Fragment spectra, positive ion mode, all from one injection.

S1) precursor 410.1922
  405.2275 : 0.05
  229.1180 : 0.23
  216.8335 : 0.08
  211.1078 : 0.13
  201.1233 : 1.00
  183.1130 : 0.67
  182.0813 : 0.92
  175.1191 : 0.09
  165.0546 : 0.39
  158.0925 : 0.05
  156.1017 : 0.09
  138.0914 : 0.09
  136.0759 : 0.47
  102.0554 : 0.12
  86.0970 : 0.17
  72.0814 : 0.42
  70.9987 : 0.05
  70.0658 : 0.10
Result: [M+H]+ of C19H27N3O7; probably Glu-Val-Tyr, CC(C)C(NC(=O)C(N)CCC(=O)O)C(=O)NC(Cc1ccc(O)cc1)C(=O)O or a near isomer. (p = 0.71). Elutes at 6.0 min.
Candidates for C19H27N3O7 [M+H]+, with the chance of each: Glu-Val-Tyr, CC(C)C(NC(=O)C(N)CCC(=O)O)C(=O)NC(Cc1ccc(O)cc1)C(=O)O (71%); not listed (29%)
Peaks: 70.0658 C4H8N+; 72.0814 C4H10N+; 86.0970 C5H12N+; 102.0554 C4H8NO2+; 136.0759 C8H10NO+; 138.0914 C8H12NO+; 156.1017 C8H14NO2+; 158.0925 C6H12N3O2+; 165.0546 C9H9O3+; 182.0813 C9H12NO3+; 183.1130 C9H15N2O2+; 201.1233 C9H17N2O3+; 211.1078 C10H15N2O3+; 229.1180 C10H17N2O4+

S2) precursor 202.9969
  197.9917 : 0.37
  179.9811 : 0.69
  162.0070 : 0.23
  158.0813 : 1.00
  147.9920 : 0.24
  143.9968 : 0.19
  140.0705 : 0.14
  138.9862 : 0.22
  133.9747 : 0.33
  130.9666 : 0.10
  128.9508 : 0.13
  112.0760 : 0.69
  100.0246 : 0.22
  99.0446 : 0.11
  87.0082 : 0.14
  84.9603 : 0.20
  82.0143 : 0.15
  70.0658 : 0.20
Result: No formula scored well. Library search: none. Elutes at 6.3 min.

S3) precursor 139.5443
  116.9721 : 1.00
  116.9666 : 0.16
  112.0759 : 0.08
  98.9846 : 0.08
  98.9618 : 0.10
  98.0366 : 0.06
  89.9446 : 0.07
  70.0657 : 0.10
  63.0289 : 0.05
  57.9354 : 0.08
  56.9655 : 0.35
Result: No formula scored well. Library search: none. Elutes at 6.5 min.

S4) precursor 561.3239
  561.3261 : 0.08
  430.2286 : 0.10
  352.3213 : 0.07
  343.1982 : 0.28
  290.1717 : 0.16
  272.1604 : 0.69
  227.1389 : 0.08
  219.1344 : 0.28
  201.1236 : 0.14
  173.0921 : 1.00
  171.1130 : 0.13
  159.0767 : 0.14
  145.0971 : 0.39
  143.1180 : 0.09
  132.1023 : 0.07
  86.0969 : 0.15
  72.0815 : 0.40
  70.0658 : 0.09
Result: Tentative composition C24H45N6O9+. (p = 0.57). Elutes at 6.6 min.
Peaks: 70.0658 C4H8N+; 72.0815 C4H10N+; 86.0969 C5H12N+; 132.1023 C6H14NO2+; 143.1180 C7H15N2O+; 145.0971 C6H13N2O2+; 159.0767 C6H11N2O3+; 171.1130 C8H15N2O2+; 173.0921 C7H13N2O3+; 201.1236 C9H17N2O3+; 219.1344 C9H19N2O4+; 227.1389 C11H19N2O3+; 272.1604 C12H22N3O4+; 290.1717 C12H24N3O5+; 561.3261 precursor

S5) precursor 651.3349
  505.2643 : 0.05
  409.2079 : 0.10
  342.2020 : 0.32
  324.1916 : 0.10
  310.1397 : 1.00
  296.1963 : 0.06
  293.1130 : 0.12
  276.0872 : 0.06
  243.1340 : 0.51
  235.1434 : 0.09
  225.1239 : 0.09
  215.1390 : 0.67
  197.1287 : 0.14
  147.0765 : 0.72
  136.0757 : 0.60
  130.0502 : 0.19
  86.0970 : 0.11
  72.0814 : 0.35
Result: C30H47N6O10+; most likely C30H46N6O10 as [M+H]+. No structure assigned. (p = 0.70). Elutes at 6.6 min.
Candidates for C30H46N6O10 [M+H]+, with the chance of each: CC(C)CC(NC(=O)C(Cc1ccc(O)cc1)NC(=O)C(N)C(C)C)C(=O)NC(CCC(=O)O)C(=O)NC(CCC(N)=O)C(=O)O (18%); CCC(C)C(NC(=O)C(CCC(=O)O)NC(=O)C(N)C(C)C)C(=O)NC(Cc1ccc(O)cc1)C(=O)NC(CCC(N)=O)C(=O)O (in silico) (5%); not listed (77%)
Peaks: 72.0814 C4H10N+; 86.0970 C5H12N+; 130.0502 C5H8NO3+; 136.0757 C8H10NO+; 147.0765 C5H11N2O3+; 197.1287 C10H17N2O2+; 215.1390 C10H19N2O3+; 225.1239 C11H17N2O3+; 243.1340 C11H19N2O4+; 276.0872 C14H14NO5+; 310.1397 C14H20N3O5+; 505.2643 C20H37N6O9+

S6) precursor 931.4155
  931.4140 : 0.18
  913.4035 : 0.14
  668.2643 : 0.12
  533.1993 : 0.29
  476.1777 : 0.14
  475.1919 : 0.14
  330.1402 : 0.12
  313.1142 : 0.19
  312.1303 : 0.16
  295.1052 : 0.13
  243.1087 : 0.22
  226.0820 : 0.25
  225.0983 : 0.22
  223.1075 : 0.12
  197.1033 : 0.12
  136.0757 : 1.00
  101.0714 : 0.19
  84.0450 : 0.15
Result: Low-mass fragments fit 101.0714 C4H9N2O+, 84.0450 C4H6NO+. No formula scored well. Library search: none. Elutes at 6.8 min.

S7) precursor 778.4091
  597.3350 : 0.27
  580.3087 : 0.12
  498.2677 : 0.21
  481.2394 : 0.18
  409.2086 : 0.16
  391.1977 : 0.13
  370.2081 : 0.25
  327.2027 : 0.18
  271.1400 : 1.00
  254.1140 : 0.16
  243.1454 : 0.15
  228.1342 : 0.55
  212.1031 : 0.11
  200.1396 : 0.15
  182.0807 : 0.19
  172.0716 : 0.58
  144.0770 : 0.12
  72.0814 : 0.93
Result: Low-mass fragments fit 172.0716 C6H10N3O3+, 144.0770 C5H10N3O2+, 72.0814 C4H10N+. No formula scored well. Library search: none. Elutes at 6.9 min.

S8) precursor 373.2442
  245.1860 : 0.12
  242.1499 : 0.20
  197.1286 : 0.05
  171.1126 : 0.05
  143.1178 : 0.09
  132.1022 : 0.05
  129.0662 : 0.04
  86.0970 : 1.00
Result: [M+H]+ of C17H32N4O5; a weak lead is Leu-Gln-Ile, CCC(C)C(NC(=O)C(CCC(N)=O)NC(=O)C(N)CC(C)C)C(=O)O or something close to it. (p = 0.50). Elutes at 7.0 min.
Peaks: 86.0970 C5H12N+; 132.1022 C6H14NO2+; 143.1178 C7H15N2O+; 171.1126 C8H15N2O2+; 197.1286 C10H17N2O2+; 242.1499 C11H20N3O3+; 245.1860 C12H25N2O3+

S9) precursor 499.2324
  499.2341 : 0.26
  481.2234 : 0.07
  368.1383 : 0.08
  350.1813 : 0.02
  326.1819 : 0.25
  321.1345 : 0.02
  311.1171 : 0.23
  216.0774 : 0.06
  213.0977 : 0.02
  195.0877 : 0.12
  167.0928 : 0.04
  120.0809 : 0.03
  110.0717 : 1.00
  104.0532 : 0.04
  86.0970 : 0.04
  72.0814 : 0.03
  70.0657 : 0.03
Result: Low-mass fragments fit 110.0717 C5H8N3+. Often a marker: 110.0717 (histidine immonium); isomers are possible. Candidate ion formulas, none certain: C21H35N6O6S+, score 0.11. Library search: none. Elutes at 7.0 min.

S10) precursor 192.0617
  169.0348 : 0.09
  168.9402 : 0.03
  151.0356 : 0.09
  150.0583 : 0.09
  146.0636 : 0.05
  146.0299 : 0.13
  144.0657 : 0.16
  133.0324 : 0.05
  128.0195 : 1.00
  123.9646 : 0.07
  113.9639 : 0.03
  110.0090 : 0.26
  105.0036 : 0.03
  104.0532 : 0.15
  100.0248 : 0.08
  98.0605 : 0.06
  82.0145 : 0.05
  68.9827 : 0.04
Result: Low-mass fragments fit 144.0657 C6H10NO3+, 98.0605 C5H8NO+. No formula scored well. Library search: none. Elutes at 7.0 min.

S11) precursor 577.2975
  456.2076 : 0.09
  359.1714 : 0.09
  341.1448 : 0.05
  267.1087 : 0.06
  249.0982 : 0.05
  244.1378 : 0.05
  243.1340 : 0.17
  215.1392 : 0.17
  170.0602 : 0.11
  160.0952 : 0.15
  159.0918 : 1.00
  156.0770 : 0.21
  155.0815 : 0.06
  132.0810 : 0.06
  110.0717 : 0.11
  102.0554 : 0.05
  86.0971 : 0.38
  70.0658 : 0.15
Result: Low-mass fragments fit 159.0918 C10H11N2+, 156.0770 C6H10N3O2+, 132.0810 C9H10N+, 110.0717 C5H8N3+, 86.0971 C5H12N+, 70.0658 C4H8N+. Often a marker: 159.0918 (tryptophan immonium), 86.0971 (leucine or isoleucine immonium), 70.0658 (proline immonium); isomers are possible. No formula scored well. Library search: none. Elutes at 7.1 min.

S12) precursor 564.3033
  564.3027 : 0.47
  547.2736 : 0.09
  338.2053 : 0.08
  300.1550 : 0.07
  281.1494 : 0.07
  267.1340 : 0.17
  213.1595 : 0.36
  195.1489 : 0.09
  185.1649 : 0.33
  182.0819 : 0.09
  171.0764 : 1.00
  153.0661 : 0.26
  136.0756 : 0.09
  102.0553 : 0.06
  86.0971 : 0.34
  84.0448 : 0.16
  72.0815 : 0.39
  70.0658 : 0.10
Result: Tentative composition C27H42N5O8+. (p = 0.57). Elutes at 7.1 min.
Peaks: 70.0658 C4H8N+; 72.0815 C4H10N+; 84.0448 C4H6NO+; 86.0971 C5H12N+; 102.0553 C4H8NO2+; 136.0756 C8H10NO+; 153.0661 C7H9N2O2+; 171.0764 C7H11N2O3+; 182.0819 C9H12NO3+; 185.1649 C10H21N2O+; 195.1489 C11H19N2O+; 213.1595 C11H21N2O2+; 267.1340 C13H19N2O4+; 300.1550 C13H22N3O5+; 338.2053 C12H28N5O6+; 564.3027 precursor

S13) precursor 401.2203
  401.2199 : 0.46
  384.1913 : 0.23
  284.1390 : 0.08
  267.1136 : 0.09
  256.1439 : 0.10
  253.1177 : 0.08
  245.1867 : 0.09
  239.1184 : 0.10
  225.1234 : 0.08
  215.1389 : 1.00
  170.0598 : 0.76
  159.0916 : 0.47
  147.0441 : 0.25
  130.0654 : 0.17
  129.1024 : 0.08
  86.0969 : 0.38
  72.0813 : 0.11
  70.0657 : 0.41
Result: [M+H]+ of C21H28N4O4; probably CC(C)C(NC(=O)C1CCCN1C(=O)C(N)Cc1c[nH]c2ccccc12)C(=O)O or a near isomer. (p = 0.71). Elutes at 7.3 min.
Candidates for C21H28N4O4 [M+H]+, with the chance of each: CC(C)C(NC(=O)C1CCCN1C(=O)C(N)Cc1c[nH]c2ccccc12)C(=O)O (71%); not listed (29%)
Peaks: 70.0657 C4H8N+; 72.0813 C4H10N+; 86.0969 C5H12N+; 129.1024 C6H13N2O+; 130.0654 C9H8N+; 147.0441 C9H7O2+; 159.0916 C10H11N2+; 170.0598 C11H8NO+; 215.1389 C10H19N2O3+; 225.1234 C11H17N2O3+; 239.1184 C15H15N2O+; 267.1136 C16H15N2O2+; 284.1390 C16H18N3O2+; 384.1913 C21H26N3O4+; 401.2199 precursor

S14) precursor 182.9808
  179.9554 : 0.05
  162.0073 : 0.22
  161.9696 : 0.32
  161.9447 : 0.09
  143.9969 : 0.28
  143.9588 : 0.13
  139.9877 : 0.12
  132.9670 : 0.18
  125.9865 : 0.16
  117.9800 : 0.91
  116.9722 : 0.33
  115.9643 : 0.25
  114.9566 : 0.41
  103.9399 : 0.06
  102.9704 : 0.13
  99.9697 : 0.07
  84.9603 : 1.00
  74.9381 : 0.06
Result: Reads as inorganic or metal-containing ion. (p = 0.80). Elutes at 7.4 min.

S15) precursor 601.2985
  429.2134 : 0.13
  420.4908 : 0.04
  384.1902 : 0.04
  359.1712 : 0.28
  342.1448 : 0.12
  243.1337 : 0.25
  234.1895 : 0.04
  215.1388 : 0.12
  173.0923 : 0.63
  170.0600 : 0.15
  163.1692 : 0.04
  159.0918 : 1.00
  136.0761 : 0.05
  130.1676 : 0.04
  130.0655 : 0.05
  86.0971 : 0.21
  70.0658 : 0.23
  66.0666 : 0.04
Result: C29H41N6O8+; most likely C29H40N6O8 as [M+H]+. No structure assigned. (p = 0.71). Elutes at 7.4 min.
Candidates for C29H40N6O8 [M+H]+, with the chance of each: CCC(C)C(N)C(=O)NC(CCC(=O)O)C(=O)NC(Cc1c[nH]c2ccccc12)C(=O)N1CCCC1C(=O)NCC(=O)O (in silico) (8%); CC(C)CC(N)C(=O)NC(CCC(=O)O)C(=O)NC(Cc1c[nH]c2ccccc12)C(=O)N1CCCC1C(=O)NCC(=O)O (in silico) (6%); not listed (86%)
Peaks: 70.0658 C4H8N+; 86.0971 C5H12N+; 130.0655 C9H8N+; 136.0761 C8H10NO+; 159.0918 C10H11N2+; 170.0600 C11H8NO+; 173.0923 C7H13N2O3+; 215.1388 C10H19N2O3+; 429.2134 C22H29N4O5+

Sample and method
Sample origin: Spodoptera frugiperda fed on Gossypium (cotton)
Mass spectrometer: Q Exactive
Preparation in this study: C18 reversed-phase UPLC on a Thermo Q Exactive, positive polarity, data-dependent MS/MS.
Material: larval midgut content
Method: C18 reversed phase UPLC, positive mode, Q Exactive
Dataset: Massive Cotton pos gutcontent faeces
